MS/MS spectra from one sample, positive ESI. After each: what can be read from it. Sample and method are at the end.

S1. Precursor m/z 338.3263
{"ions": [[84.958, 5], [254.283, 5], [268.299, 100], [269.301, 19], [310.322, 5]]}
Best ion formula, uncertain: C19H40N5+. This scan alone may not settle the call. RT = 7.1 min.
Peak formulas, by exact mass: 254.283: C17H36N+

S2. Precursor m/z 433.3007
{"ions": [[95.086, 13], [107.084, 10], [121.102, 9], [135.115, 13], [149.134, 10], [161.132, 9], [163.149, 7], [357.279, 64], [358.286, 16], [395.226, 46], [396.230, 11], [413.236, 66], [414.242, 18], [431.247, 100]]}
Best ion formula, uncertain: C26H41O5+. Some main peaks are unassigned, so the spectrum may be mixed. RT = 6.0 min

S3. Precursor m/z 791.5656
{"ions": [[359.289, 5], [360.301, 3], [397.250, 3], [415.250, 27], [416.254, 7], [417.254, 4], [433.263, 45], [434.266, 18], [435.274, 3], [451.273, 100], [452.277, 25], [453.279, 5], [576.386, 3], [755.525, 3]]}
Ion formula C48H80KO6+; adduct and structure open. This ion alone may not settle the call. RT = 6.9 min

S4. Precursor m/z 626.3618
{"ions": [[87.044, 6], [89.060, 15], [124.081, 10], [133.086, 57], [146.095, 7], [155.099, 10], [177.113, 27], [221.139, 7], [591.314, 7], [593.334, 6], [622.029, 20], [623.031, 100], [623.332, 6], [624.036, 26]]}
Best ion formula, uncertain: C29H56NO11S+. This spectrum alone may not be enough to confirm it. RT = 4.1 min

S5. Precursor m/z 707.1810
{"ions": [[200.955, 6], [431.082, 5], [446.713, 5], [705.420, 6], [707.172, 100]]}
Ion formula C30H36NaO18+; adduct and structure open. This ion alone may not settle the call. RT = 9.5 min

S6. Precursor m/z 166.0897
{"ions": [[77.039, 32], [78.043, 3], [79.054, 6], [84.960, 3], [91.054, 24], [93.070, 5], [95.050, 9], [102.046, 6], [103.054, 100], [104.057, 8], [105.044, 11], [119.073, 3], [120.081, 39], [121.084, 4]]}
Tentatively Phenylalanine, NC(Cc1ccccc1)C(=O)O or a related isomer (C9H11NO2, [M+H]+). RT = 0.5 min.
Candidates for C9H11NO2 [M+H]+, with the chance of each: Phenylalanine, NC(Cc1ccccc1)C(=O)O, p=0.36; not listed, p=0.64
Peak formulas, by exact mass: 120.081: C8H10N+; 103.054: C8H7+; 95.050: C6H7O+; 93.070: C7H9+; 91.054: C7H7+; 79.054: C6H7+; 77.039: C6H5+

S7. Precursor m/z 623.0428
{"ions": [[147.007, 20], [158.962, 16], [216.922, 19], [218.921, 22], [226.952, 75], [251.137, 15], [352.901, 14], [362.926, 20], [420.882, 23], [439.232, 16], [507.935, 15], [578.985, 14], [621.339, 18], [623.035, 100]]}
Likely inorganic or metal-containing ion. This scan alone may not settle the call. RT = 11.9 min

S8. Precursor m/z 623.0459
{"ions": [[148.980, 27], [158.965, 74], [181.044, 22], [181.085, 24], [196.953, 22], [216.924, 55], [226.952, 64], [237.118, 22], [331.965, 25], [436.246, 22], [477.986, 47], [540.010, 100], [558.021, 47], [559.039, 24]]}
Likely inorganic or metal-containing ion. This scan alone may not settle the call. RT = 11.9 min

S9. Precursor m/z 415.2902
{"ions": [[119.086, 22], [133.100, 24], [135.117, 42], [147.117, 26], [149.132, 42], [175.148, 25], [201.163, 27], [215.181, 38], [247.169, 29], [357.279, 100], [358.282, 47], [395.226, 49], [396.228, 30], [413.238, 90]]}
Best ion formula, uncertain: C26H39O4+. Possibly formed in the source. RT = 6.0 min.
Peak formulas, by exact mass: 357.279: C24H37O2+; 247.169: C16H23O2+; 201.163: C15H21+; 175.148: C13H19+; 149.132: C11H17+; 147.117: C11H15+; 135.117: C10H15+; 119.086: C9H11+

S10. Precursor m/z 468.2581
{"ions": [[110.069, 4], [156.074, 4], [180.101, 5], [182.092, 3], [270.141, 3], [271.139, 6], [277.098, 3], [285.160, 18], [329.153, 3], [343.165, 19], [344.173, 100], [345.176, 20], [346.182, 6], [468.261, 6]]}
Best ion formula, uncertain: C31H34NO3+. Possibly formed in the source. RT = 3.9 min.
Peak formulas, by exact mass: 343.165: C24H23O2+; 285.160: C22H21+; 180.101: C10H14NO2+

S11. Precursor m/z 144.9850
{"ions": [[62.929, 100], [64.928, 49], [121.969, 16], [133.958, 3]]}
Likely inorganic or metal-containing ion. RT = 12.1 min

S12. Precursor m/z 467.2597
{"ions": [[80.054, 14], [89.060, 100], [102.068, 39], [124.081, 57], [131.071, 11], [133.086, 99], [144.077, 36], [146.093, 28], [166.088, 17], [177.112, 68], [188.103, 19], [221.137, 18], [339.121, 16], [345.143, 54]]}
Best ion formula, uncertain: C27H40KO4+. This ion alone may not settle the call. RT = 4.2 min.
Peak formulas, by exact mass: 345.143: C18H26KO4+; 131.071: C6H11O3+

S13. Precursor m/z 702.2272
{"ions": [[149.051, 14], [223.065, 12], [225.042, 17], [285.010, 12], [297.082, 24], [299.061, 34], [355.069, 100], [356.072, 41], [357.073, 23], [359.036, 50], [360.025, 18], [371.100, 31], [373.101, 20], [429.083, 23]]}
Likely siloxane background ion. RT = 9.5 min

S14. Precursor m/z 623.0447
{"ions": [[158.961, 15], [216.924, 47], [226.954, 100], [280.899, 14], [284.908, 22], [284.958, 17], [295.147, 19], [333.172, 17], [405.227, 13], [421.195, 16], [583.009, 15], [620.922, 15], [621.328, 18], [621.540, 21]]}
Likely inorganic or metal-containing ion. This scan alone may not settle the call. RT = 11.7 min

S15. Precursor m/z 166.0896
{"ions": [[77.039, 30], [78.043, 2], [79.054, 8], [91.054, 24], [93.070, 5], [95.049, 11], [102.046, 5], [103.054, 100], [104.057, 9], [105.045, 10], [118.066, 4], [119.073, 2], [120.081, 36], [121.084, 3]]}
Tentatively Phenylalanine, NC(Cc1ccccc1)C(=O)O or a related isomer (C9H11NO2, [M+H]+). RT = 0.5 min.
Candidates for C9H11NO2 [M+H]+, with the chance of each: Phenylalanine, NC(Cc1ccccc1)C(=O)O, p=0.36; not listed, p=0.64
Peak formulas, by exact mass: 120.081: C8H10N+; 118.066: C8H8N+; 103.054: C8H7+; 95.049: C6H7O+; 93.070: C7H9+; 91.054: C7H7+; 79.054: C6H7+; 77.039: C6H5+

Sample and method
Species: Homo sapiens
MS platform: maXis
Study design: Untargeted metabolomics of human fecal samples from people with inflammatory bowel disease (Crohn's disease, ulcerative colitis) and healthy people, to relate metabolite profiles to disease group and severity. Runs include extraction blanks, no-injection blanks and standard mixes.
Preparation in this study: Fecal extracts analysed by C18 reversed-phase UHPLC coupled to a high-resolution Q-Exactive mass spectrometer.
Clinical group: ulcerative colitis
Material: feces
Dataset: IBD Severity Part 2 Human Samples
